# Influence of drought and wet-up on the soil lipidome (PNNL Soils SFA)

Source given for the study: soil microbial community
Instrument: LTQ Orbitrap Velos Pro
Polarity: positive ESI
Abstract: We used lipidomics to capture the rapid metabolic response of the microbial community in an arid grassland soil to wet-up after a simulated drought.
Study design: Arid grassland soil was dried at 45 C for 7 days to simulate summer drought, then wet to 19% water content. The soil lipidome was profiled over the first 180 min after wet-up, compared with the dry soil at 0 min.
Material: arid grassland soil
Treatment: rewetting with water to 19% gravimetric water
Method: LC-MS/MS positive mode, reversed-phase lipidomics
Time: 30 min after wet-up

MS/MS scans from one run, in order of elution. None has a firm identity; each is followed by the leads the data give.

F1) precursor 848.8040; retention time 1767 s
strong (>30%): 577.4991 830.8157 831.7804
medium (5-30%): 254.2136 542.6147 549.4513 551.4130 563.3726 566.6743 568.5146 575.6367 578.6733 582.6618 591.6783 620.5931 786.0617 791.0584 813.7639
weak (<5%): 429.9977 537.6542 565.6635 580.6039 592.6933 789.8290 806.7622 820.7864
Best ion formula, uncertain: C54H106NO5+.

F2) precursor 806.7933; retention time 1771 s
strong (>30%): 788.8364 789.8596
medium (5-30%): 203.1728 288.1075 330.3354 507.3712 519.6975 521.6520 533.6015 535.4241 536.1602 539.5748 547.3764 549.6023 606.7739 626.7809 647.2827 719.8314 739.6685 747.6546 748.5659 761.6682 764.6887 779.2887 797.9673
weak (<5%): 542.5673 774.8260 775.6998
Best ion formula, uncertain: C52H104NO4+. This scan alone may not settle the call.

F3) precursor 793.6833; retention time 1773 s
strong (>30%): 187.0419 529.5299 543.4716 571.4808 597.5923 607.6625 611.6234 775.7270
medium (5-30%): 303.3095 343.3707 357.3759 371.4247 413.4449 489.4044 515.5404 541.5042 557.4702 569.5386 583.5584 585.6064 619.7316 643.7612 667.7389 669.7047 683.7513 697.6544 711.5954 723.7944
The ion is C56H89O2+. This scan alone may not settle the call. Some main peaks are unassigned, so the spectrum may be mixed.

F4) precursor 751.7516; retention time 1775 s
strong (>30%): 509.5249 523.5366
Best ion formula, uncertain: C49H99O4+. This scan alone may not settle the call. Some main peaks are unassigned, so the spectrum may be mixed.

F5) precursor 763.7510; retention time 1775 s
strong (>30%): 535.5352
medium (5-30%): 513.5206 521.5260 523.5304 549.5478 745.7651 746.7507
Best ion formula, uncertain: C50H99O4+. Some main peaks are unassigned, so the spectrum may be mixed.

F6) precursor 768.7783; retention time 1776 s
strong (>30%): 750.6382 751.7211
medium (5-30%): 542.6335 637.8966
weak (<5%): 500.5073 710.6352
Best ion formula, uncertain: C49H102NO4+. Another ion of the same compound would help confirm this.

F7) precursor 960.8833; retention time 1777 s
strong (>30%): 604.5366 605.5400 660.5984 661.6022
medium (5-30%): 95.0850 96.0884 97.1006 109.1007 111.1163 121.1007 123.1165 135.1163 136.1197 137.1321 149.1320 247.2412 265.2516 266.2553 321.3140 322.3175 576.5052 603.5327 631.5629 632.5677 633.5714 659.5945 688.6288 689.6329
Best ion formula, uncertain: C61H116NO6+. The selected precursor is its M+2 isotope peak.

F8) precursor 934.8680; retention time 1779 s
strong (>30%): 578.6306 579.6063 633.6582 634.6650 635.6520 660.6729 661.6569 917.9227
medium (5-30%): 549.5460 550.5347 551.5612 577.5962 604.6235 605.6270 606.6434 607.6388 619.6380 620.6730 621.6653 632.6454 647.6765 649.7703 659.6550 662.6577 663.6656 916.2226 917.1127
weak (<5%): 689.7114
Best ion formula, uncertain: C59H114NO6+. The selected precursor is its M+2 isotope peak.

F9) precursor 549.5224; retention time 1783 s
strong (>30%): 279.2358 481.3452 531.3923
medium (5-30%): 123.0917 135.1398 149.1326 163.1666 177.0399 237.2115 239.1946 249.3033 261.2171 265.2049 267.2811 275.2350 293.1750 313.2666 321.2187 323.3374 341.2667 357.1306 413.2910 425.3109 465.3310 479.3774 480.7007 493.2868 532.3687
Low-mass fragments fit 149.1326 C11H17+, 123.0917 C7H11N2+.

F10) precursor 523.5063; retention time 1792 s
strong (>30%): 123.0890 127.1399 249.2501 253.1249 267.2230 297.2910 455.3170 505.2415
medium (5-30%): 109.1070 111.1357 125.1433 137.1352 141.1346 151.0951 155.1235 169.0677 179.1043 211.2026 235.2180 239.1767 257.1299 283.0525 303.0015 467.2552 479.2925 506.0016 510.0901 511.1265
Best ion formula, uncertain: C34H67O3+. This scan alone may not settle the call.

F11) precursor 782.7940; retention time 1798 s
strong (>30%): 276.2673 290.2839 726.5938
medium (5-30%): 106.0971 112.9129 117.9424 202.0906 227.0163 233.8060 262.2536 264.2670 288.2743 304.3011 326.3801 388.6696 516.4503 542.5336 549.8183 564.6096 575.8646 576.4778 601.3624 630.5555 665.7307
Best ion formula, uncertain: C50H104NO4+. Another ion of the same compound would help confirm this.

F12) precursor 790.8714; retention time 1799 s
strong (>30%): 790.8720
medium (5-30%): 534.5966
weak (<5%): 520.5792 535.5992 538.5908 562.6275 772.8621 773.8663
[M+H]+ of C54H111NO; a weak lead is N,N-dioctadecyloctadecan-1-amine oxide, CCCCCCCCCCCCCCCCCC[N+]([O-])(CCCCCCCCCCCCCCCCCC)CCCCCCCCCCCCCCCCCC or something close to it. Confidence 0.60.
Possible structures for C54H111NO [M+H]+ (probability): N,N-dioctadecyloctadecan-1-amine oxide, CCCCCCCCCCCCCCCCCC[N+]([O-])(CCCCCCCCCCCCCCCCCC)CCCCCCCCCCCCCCCCCC, p=60%; something else, p=40%
Assigned peaks: 520.5792 C36H74N+; 534.5966 C37H76N+; 538.5908 C36H76NO+; 562.6275 C39H80N+; 772.8621 C54H110N+ (H2O lost); 790.8720 precursor

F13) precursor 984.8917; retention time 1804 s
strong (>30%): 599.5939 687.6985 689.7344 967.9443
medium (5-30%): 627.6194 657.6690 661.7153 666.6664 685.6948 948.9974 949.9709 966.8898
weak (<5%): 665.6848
Best ion formula, uncertain: C63H118NO6+.

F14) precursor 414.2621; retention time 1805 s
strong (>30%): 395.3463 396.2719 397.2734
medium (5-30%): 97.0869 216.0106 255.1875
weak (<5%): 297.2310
The ion is C25H36NO4+. This scan alone may not settle the call. Some main peaks are unassigned, so the spectrum may be mixed.

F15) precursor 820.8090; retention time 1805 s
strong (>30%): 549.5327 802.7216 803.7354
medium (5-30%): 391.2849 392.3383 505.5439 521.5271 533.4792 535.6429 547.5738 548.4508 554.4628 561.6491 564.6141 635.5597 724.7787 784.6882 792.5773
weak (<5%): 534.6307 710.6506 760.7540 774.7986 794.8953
The ion is C53H106NO4+. This scan alone may not settle the call.

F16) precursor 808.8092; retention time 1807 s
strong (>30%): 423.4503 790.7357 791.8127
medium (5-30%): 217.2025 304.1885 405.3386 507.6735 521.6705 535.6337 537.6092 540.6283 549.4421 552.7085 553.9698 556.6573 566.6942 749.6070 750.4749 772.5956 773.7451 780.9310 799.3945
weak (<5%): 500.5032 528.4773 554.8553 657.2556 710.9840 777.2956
Best ion formula, uncertain: C52H106NO4+. This scan alone may not settle the call.

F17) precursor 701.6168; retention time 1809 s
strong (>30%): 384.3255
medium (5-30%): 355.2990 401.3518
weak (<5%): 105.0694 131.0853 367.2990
[M+H]+ of C44H80N2O4; a weak lead is CCCCCCC(O)CCCCCCCCCCC(=O)NCc1cccc(CNC(=O)CCCCCCCCCCC(O)CCCCCC)c1 or something close to it. Class: Fatty Acyls. Confidence 0.54.
Possible structures for C44H80N2O4 [M+H]+ (probability): CCCCCCC(O)CCCCCCCCCCC(=O)NCc1cccc(CNC(=O)CCCCCCCCCCC(O)CCCCCC)c1, p=54%; something else, p=46%
Assigned peaks: 105.0694 C8H9+; 131.0853 C10H11+; 355.2990 C25H39O+; 367.2990 C26H39O+; 384.3255 C26H42NO+; 401.3518 C26H45N2O+

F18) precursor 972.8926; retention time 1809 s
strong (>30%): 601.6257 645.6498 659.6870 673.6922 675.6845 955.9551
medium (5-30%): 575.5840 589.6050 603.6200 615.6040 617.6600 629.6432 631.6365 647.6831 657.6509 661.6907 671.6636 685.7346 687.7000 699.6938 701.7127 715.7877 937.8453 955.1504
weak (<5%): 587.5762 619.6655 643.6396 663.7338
Best ion formula, uncertain: C62H118NO6+.

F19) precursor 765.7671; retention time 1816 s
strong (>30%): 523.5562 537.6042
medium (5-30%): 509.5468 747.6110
Best ion formula, uncertain: C50H101O4+. This scan alone may not settle the call. Some main peaks are unassigned, so the spectrum may be mixed.
